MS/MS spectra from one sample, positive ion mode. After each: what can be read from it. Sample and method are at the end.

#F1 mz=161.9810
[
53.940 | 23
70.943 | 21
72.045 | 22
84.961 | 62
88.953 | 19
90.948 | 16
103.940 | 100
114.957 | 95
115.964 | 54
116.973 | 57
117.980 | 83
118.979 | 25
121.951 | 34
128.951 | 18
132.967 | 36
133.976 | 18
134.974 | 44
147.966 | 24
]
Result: Reads as inorganic or metal-containing ion. Retention 1737 s. CE 30.

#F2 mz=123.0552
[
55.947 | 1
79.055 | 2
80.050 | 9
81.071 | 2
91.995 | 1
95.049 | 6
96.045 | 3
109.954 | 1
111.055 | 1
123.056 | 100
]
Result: Neutral losses: HCN to 96.045, HNCO to 80.050. [M+H]+ of C6H6N2O; a weak lead is Nicotinamide, NC(=O)c1cccnc1 or something close to it. Retention 1736 s. CE 30.

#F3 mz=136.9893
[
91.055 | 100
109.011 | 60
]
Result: Reads as inorganic or metal-containing ion. This scan alone may not settle the call. Retention 1737 s. CE 30.

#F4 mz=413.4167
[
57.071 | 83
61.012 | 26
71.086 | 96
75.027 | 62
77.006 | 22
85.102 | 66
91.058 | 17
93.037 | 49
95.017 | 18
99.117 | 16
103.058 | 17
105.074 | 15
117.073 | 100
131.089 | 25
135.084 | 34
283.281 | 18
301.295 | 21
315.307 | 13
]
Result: Fragments with one fitting formula: 99.117 C7H15+, 85.102 C6H13+, 71.086 C5H11+. No formula scored well. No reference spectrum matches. Retention 1735 s. CE 30.

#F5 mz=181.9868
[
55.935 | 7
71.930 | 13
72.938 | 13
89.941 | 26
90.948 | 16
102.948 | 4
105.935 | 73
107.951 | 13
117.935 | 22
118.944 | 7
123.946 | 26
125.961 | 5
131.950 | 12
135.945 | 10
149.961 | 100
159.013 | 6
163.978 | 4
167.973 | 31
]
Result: Reads as inorganic or metal-containing ion. Retention 1736 s. CE 30.

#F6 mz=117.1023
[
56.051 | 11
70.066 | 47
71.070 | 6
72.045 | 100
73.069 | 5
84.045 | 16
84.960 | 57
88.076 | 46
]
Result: Neutral losses: C2H7N to 72.045. Likely formula C5H12N2O ([M+H]+, ion C5H13N2O+). The spectrum may be mixed. Retention 1735 s. CE 30.
Candidates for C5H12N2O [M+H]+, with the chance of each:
- 56% Tetramethylurea, CN(C)C(=O)N(C)C
- 44% none of these

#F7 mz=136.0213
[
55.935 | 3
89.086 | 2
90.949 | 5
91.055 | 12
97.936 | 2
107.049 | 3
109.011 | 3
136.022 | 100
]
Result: Neutral losses: HCN to 109.011. Best ion formula, uncertain: C7H6NS+. This scan alone may not settle the call. Retention 1735 s. CE 30.

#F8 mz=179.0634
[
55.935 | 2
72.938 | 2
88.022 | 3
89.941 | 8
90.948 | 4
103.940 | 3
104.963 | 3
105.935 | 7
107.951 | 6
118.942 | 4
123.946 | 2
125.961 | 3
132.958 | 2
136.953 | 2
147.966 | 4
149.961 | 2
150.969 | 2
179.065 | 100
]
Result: Reads as inorganic or metal-containing ion. Retention 1736 s. CE 30.

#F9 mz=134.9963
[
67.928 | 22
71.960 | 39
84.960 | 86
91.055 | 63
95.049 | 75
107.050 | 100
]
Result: No formula scored well. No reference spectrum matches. Retention 1738 s. CE 30.

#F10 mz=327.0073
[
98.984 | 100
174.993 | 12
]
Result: [M+H]+ of C9H18Cl3O4P; a weak lead is Tris(1-chloro-2-propyl)phosphate, CC(CCl)OP(=O)(OC(C)CCl)OC(C)CCl or something close to it. Retention 1738 s. CE 30.
Candidates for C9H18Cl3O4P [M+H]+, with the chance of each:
- 40% Tris(1-chloro-2-propyl)phosphate, CC(CCl)OP(=O)(OC(C)CCl)OC(C)CCl
- 9% Tris(2-chloropropyl) phosphate, CC(Cl)COP(=O)(OCC(C)Cl)OCC(C)Cl
- 51% none of these

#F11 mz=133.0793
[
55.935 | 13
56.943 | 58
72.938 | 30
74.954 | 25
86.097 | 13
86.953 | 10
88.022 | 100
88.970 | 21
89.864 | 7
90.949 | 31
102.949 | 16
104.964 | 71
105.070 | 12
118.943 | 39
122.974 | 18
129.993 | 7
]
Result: Neutral losses: C2H7N to 88.022. Best ion formula, uncertain: C5H13N2S+. Some main peaks are unassigned, so the spectrum may be mixed. Retention 1739 s. CE 30.

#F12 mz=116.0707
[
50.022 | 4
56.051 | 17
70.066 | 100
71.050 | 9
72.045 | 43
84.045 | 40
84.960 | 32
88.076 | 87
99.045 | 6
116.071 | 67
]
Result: Neutral losses: CO to 88.076, CH4O to 84.045, CH2O2 to 70.066, C2H4O2 to 56.051. Likely formula C5H9NO2 ([M+H]+, ion C5H10NO2+). Retention 1736 s. CE 30.

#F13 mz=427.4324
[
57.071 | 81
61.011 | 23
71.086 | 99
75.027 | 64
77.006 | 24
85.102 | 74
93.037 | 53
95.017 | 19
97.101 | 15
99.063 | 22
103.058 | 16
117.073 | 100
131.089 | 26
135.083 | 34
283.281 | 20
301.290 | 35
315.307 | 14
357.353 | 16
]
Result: Fragments with one fitting formula: 97.101 C7H13+, 85.102 C6H13+, 71.086 C5H11+. No formula scored well. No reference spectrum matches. Retention 1739 s. CE 30.

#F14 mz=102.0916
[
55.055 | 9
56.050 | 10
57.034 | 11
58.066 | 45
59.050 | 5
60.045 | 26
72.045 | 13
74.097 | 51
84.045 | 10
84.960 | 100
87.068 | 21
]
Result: Neutral losses: CO to 74.097, C3H6 to 60.045, C2H7N to 57.034. Best ion formula, uncertain: C5H12NO+. Retention 1738 s. CE 30.

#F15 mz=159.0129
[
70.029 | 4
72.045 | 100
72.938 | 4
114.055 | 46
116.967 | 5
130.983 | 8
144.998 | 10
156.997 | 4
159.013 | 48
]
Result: Reads as inorganic or metal-containing ion. This scan alone may not settle the call. Retention 1738 s. CE 30.

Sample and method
Source: Homo sapiens
Mass spectrometer: Agilent 6545 QTOF
Material: breast cancer cells
Extract: 80% methanol
Strain: MDA-MB-231
Genotype: control (empty vector)
Sample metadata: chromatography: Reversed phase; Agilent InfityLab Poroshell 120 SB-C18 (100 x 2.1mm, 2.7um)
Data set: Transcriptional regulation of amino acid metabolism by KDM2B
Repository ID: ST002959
